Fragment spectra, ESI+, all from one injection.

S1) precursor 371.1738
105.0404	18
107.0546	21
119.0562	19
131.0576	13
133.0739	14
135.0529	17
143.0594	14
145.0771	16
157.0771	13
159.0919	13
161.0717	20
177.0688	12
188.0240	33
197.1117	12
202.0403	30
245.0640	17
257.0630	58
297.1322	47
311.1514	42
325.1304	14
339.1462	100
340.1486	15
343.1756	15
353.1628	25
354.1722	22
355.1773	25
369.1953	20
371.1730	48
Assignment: Losses from the precursor: H2O to 353.1628, CH4O to 339.1462, C2H6O to 325.1304, C2H4O2 to 311.1514. Retention time: 234 s.

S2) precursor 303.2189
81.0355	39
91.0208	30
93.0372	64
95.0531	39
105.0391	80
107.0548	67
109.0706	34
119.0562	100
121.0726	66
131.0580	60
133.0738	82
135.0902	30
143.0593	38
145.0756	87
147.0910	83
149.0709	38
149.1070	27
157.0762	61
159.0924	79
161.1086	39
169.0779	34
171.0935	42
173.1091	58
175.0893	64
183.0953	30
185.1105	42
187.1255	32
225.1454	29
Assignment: Small ions: 149.1070 C9H13N2+, 145.0756 C9H9N2+. Retention time: 231 s.

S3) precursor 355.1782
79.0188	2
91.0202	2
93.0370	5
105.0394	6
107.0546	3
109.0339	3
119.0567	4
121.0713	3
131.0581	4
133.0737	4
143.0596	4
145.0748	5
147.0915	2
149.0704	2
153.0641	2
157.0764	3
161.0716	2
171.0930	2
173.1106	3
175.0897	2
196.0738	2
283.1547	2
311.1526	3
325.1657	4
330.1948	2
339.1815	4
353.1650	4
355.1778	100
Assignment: No annotation. Retention time: 231 s.

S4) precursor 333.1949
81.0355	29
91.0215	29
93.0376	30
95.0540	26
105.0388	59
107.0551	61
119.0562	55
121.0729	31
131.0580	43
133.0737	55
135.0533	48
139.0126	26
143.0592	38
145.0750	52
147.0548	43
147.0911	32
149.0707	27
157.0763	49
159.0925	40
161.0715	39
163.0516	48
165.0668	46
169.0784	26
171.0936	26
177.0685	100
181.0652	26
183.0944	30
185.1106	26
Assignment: Small ions: 147.0548 C8H7N2O+. Retention time: 233 s.

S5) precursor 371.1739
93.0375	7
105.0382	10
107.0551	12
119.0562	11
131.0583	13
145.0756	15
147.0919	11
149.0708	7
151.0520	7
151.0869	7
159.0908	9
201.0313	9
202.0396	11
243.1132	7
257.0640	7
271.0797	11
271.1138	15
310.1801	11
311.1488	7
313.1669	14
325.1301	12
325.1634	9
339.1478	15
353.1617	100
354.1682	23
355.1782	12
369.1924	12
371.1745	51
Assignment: Losses from the precursor: H2O to 353.1617, CH4O to 339.1478. Small ions: 151.0869 C8H11N2O+, 145.0756 C9H9N2+. Ranked ion formulas (unconfirmed): C22H24N2NaO2+, score 0.14; C18H28ClN2O4+, score 0.08. Retention time: 236 s.

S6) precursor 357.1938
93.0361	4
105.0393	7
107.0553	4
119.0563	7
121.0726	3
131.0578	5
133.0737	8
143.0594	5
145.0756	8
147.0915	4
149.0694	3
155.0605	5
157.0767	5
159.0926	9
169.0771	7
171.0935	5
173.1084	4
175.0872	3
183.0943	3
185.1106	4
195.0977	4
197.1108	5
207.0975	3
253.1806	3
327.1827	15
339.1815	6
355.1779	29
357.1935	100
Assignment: Losses from the precursor: H2O to 339.1815, CH2O to 327.1827. Small ions: 145.0756 C9H9N2+. Retention time: 236 s.

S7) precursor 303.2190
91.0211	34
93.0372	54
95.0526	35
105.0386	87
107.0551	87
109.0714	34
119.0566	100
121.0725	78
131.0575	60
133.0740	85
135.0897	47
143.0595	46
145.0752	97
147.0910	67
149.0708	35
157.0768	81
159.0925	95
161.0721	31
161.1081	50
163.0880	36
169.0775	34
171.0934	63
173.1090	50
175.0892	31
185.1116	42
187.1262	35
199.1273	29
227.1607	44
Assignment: No annotation. Retention time: 242 s.

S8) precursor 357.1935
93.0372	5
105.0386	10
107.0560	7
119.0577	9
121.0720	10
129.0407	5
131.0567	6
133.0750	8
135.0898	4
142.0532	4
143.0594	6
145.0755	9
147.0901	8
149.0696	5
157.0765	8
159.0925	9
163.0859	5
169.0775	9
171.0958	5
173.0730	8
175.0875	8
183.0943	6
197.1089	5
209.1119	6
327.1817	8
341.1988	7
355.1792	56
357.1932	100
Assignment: Losses from the precursor: CH2O to 327.1817. Small ions: 145.0755 C9H9N2+. Ranked ion formulas (unconfirmed): C17H30N2O4P+, score 0.21. Retention time: 241 s.

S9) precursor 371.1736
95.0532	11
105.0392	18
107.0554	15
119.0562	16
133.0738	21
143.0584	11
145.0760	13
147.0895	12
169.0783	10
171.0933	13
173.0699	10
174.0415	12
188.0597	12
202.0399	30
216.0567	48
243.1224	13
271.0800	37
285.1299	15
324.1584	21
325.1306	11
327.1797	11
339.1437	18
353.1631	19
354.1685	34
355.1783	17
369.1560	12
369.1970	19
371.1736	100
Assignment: Losses from the precursor: H2O to 353.1631, C2H6O to 325.1306. Small ions: 145.0760 C9H9N2+. Retention time: 230 s.

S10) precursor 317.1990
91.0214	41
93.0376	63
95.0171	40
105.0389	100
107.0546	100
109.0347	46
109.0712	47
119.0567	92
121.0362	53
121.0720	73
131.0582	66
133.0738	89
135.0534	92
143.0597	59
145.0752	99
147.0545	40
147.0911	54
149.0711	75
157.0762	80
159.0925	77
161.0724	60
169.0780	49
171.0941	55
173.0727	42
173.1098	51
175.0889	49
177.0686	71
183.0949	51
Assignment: Not annotated. Retention time: 237 s.

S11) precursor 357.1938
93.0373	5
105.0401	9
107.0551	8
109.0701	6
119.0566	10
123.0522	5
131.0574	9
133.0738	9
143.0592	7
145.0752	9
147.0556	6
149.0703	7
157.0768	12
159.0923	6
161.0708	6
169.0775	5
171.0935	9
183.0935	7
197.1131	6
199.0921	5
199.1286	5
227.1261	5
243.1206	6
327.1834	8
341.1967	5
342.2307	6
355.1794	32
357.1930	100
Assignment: Losses from the precursor: CH2O to 327.1834. Retention time: 239 s.

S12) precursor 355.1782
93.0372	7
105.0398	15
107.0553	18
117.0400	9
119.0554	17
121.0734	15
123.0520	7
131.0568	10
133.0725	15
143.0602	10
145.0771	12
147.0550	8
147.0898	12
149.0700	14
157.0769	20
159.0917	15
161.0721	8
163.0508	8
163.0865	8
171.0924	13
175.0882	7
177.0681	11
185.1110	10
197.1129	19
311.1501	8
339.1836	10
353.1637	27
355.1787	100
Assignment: Not annotated. Retention time: 233 s.

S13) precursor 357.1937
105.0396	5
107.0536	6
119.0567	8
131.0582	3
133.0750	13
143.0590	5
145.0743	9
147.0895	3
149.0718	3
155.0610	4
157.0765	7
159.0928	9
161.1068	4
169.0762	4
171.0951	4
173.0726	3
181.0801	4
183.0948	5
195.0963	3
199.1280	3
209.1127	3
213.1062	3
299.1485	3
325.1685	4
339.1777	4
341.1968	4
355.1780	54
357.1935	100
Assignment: Small ions: 161.1068 C10H13N2+. Retention time: 243 s.

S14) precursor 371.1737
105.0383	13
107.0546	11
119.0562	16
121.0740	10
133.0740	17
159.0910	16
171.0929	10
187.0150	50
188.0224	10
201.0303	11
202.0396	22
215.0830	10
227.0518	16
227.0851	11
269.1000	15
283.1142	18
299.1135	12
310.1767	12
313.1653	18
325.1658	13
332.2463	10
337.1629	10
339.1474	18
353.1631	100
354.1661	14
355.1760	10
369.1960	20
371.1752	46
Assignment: Losses from the precursor: H2O to 353.1631, CH4O to 339.1474. Ranked ion formulas (unconfirmed): C22H24N2NaO2+, score 0.08. Retention time: 239 s.

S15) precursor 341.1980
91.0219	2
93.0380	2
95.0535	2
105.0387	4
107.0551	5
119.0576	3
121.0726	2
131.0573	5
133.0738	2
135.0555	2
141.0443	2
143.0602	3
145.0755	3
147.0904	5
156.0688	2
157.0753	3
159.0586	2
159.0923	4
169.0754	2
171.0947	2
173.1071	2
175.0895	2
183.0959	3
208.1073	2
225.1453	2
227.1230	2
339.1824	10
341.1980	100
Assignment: Small ions: 145.0755 C9H9N2+, 141.0443 C9H5N2+. Retention time: 241 s.

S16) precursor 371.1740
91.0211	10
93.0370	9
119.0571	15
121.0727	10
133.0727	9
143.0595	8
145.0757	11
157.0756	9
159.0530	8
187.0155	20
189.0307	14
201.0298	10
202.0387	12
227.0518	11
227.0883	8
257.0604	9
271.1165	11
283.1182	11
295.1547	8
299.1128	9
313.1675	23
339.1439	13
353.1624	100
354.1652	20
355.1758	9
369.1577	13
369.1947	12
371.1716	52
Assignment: Losses from the precursor: H2O to 353.1624. Small ions: 145.0757 C9H9N2+. Ranked ion formulas (unconfirmed): C18H28ClN2O4+, score 0.13; C17H28N2O5P+, score 0.10. Retention time: 238 s.

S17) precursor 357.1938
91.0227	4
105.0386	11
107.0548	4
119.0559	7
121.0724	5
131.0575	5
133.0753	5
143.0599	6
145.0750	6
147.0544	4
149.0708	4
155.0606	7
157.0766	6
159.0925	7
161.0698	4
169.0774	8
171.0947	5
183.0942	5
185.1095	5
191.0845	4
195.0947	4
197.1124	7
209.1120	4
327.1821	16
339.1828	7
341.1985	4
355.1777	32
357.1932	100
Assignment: Losses from the precursor: H2O to 339.1828, CH2O to 327.1821. Retention time: 237 s.

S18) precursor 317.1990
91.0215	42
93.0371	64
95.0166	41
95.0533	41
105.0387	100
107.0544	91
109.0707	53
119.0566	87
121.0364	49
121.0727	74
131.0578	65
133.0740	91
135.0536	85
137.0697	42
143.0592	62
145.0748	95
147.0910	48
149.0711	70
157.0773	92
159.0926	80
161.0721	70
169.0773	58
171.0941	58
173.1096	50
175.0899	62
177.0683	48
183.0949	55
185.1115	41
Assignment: Not annotated. Retention time: 239 s.

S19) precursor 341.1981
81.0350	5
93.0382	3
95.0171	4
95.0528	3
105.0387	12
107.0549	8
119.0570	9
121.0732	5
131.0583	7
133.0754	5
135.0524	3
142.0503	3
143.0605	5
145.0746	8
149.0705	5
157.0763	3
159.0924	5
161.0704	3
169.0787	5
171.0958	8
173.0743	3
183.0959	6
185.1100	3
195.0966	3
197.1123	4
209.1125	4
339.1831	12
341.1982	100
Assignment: Small ions: 149.0705 C8H9N2O+. Retention time: 242 s.

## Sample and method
Species: Sarcophyton glaucum
Acquired on: maXis
Preparation in this study: Dried coral extracted with dichloromethane-methanol (1:1); reverse-phase C18 LC, ESI positive mode on a Bruker maXis QTOF.
Study design: Extracts of soft corals collected around an island in Indonesia were profiled by LC-MS/MS for molecular networking of diterpenoids such as cembranes. Samples are individual coral colonies plus reference samples, with no experimental intervention.
Extract: dichloromethane-methanol (1:1)
Material: soft coral, dried
Method: C18 reverse phase, ESI positive, maXis
Setting: marine, 5-30 m depth
Study: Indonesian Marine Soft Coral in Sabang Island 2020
Keywords: Diterpenoid, Cembrane, Sabang Island
Accession: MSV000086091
